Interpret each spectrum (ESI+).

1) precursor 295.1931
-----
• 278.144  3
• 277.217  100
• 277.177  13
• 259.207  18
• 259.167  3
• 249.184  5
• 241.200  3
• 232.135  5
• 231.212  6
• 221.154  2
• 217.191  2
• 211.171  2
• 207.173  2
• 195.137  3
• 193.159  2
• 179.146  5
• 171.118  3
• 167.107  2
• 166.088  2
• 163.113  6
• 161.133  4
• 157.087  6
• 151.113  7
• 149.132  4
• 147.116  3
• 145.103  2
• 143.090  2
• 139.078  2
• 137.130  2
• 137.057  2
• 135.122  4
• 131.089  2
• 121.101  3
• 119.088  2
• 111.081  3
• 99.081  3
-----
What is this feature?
Best ion formula, uncertain: C17H27O4+. Much of the strong signal is not assigned to this ion. Elutes at 18.0 min.

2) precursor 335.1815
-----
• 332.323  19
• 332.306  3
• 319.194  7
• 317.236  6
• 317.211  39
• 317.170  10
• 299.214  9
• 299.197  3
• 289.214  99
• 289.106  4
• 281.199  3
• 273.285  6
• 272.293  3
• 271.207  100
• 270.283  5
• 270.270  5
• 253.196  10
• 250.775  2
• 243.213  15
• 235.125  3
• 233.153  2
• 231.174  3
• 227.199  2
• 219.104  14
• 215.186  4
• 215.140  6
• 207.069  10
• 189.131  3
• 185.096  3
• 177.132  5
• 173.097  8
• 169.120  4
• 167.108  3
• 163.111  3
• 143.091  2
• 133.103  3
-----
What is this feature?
Best ion formula, uncertain: C14H27N2O7+. This spectrum alone may not be enough to confirm it. Much of the strong signal is not assigned to this ion. Elutes at 18.0 min.

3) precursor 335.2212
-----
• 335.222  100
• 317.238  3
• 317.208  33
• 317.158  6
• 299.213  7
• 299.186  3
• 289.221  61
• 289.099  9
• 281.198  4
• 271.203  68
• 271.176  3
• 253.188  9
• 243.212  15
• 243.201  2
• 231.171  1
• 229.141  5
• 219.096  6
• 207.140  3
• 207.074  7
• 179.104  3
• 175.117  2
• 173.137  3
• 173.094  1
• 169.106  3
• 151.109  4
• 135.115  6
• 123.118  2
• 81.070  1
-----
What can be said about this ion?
Ion C20H31O4+, likely [M+H]+ of C20H30O4; structure open. Elutes at 18.0 min.

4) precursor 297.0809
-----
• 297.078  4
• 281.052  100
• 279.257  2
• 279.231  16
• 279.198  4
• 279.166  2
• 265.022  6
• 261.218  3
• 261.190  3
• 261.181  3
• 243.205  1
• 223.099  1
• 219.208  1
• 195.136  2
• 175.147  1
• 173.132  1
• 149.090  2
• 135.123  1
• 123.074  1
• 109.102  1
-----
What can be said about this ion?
Likely siloxane background ion. Estimated probability 0.95. Elutes at 18.0 min.

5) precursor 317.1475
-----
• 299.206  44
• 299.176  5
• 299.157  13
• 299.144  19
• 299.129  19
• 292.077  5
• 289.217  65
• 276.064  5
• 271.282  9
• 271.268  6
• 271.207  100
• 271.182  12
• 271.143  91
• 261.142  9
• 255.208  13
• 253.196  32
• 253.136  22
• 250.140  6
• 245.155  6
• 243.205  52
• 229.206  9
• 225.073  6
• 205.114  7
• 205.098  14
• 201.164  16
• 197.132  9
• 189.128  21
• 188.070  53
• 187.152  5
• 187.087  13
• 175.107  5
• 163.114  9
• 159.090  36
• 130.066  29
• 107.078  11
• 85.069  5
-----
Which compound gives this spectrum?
Best ion formula, uncertain: C17H21N2O4+. Elutes at 18.0 min.

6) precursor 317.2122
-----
• 317.210  100 [precursor]
• 299.236  4
• 299.204  32 [C20H27O2+]
• 299.183  5
• 299.147  15
• 289.212  20
• 271.264  18
• 271.205  86 [C19H27O+]
• 271.143  30
• 257.283  2
• 255.211  4 [C19H27+]
• 255.097  2
• 253.192  15
• 253.144  10
• 243.211  21 [C18H27+]
• 243.156  7
• 235.225  3
• 225.142  6
• 219.127  4
• 215.129  2
• 206.019  2
• 205.111  2
• 205.100  5
• 197.132  2
• 188.071  19
• 187.087  3
• 183.115  3
• 182.968  3
• 163.112  4 [C11H15O+]
• 161.136  2
• 159.112  4
• 159.097  7
• 133.104  5
• 132.083  2
• 130.066  9
• 123.114  2
-----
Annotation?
Ion C20H29O3+, likely [M+H]+ of C20H28O3; structure open. Estimated probability 0.79. Elutes at 18.1 min.

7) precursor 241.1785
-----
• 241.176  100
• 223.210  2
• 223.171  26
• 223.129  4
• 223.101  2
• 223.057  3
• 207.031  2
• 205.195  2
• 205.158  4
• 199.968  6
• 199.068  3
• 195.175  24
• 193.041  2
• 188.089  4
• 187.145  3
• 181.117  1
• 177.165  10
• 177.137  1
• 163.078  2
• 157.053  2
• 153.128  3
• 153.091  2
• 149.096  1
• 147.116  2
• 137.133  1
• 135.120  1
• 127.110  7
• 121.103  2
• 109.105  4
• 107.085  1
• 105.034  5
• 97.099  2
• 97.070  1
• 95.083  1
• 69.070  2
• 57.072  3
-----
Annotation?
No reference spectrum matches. Tentative formulas, best first: C14H25O3+ (52% of fragment height). Top candidate: [M+H]+ of C14H24O3. If C14H25O3+: peaks explained: 223.171 C14H23O2+, 205.158 C14H21O+, 195.175 C13H23O+, 177.165 C13H21+, 153.128 C10H17O+, 153.091 C9H13O2+, 147.116 C11H15+, 137.133 C10H17+, 121.103 C9H13+, 107.085 C8H11+, 105.034 C7H5O+, 69.070 C5H9+. Neutral losses: 2 H2O to 205.158, CH2O2 to 195.175. Elutes at 18.1 min.

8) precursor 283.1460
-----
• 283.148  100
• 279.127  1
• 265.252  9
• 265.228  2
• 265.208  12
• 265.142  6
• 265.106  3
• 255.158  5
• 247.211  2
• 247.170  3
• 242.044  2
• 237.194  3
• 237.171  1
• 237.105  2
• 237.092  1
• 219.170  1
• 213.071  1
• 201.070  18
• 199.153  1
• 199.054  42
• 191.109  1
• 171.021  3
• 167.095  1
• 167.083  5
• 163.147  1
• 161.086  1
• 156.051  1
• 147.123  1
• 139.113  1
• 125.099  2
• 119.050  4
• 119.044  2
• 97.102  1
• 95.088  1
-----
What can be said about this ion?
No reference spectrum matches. Tentative formulas, best first: C16H24ClO2+ (46% of fragment height). Elutes at 18.1 min.

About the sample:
Mass spectrometer: TripleTOF 5600
Method: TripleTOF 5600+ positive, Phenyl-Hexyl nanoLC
Run type: pooled QC
Data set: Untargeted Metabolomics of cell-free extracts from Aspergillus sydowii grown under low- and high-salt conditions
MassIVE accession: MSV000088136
